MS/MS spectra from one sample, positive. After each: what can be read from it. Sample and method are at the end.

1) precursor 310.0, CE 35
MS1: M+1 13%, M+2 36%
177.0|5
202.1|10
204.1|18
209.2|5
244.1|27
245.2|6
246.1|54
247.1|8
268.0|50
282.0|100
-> Likely inorganic or metal-containing ion. This scan alone may not settle the call. Confidence 0.78. RT 3381 s.

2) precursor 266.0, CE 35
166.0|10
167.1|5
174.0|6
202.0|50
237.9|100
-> Likely inorganic or metal-containing ion. This scan alone may not settle the call. Confidence 0.76. RT 3383 s.

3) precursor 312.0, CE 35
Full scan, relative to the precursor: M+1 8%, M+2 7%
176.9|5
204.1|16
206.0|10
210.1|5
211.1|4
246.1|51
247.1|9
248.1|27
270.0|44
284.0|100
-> Likely inorganic or metal-containing ion. This scan alone may not settle the call. Confidence 0.78. RT 3386 s.

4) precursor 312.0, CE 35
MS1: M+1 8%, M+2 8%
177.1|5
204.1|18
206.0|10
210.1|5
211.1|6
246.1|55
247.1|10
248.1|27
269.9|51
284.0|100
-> Likely inorganic or metal-containing ion. This scan alone may not settle the call. Confidence 0.78. RT 3380 s.

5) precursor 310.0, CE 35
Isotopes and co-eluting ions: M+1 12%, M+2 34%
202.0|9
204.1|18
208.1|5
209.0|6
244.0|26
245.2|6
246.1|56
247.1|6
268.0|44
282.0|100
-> Likely inorganic or metal-containing ion. This scan alone may not settle the call. Confidence 0.78. RT 3384 s.

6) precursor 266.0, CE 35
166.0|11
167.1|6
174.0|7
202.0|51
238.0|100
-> Likely inorganic or metal-containing ion. This scan alone may not settle the call. Confidence 0.78. RT 3387 s.

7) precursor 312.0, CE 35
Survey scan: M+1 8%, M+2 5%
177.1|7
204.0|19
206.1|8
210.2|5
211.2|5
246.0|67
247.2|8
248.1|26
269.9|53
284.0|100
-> Likely inorganic or metal-containing ion. This scan alone may not settle the call. Confidence 0.78. RT 3389 s.

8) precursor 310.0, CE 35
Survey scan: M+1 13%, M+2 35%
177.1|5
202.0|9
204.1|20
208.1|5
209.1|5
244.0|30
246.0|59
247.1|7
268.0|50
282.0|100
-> Likely inorganic or metal-containing ion. This scan alone may not settle the call. Confidence 0.78. RT 3388 s.

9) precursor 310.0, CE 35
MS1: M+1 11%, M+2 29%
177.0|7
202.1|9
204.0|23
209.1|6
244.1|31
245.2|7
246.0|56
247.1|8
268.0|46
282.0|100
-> Likely inorganic or metal-containing ion. This scan alone may not settle the call. Confidence 0.78. RT 3382 s.

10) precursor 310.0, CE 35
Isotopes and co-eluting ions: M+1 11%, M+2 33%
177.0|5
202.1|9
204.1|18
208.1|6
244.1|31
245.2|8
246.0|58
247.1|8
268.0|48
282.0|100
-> Likely inorganic or metal-containing ion. This scan alone may not settle the call. Confidence 0.78. RT 3385 s.

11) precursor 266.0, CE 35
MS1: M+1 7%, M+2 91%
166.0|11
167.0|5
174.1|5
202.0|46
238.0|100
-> Likely inorganic or metal-containing ion. Confidence 0.80. RT 3389 s.

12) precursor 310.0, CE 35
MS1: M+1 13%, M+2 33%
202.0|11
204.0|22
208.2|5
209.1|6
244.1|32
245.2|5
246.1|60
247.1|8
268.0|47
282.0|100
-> Likely inorganic or metal-containing ion. This scan alone may not settle the call. Confidence 0.78. RT 3379 s.

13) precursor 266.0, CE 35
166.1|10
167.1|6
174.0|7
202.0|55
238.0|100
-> Likely inorganic or metal-containing ion. This scan alone may not settle the call. Confidence 0.78. RT 3381 s.

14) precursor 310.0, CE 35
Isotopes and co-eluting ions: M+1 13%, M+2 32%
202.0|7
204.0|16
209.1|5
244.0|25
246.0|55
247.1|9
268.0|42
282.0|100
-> Likely inorganic or metal-containing ion. This scan alone may not settle the call. Confidence 0.78. RT 3387 s.

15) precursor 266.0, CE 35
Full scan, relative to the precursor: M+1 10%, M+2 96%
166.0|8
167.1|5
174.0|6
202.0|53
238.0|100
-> Likely inorganic or metal-containing ion. This scan alone may not settle the call. Confidence 0.78. RT 3386 s.

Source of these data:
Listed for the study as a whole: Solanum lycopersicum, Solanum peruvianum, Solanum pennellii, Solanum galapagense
MS platform: LTQ-FT (Thermo Fisher Scientific)
Sample metadata: cultivar: LA1408; organism: Solanum galapagense; tissue: fruit
Data set: Comparison of fruit metabolites among tomato varieties 2
Repository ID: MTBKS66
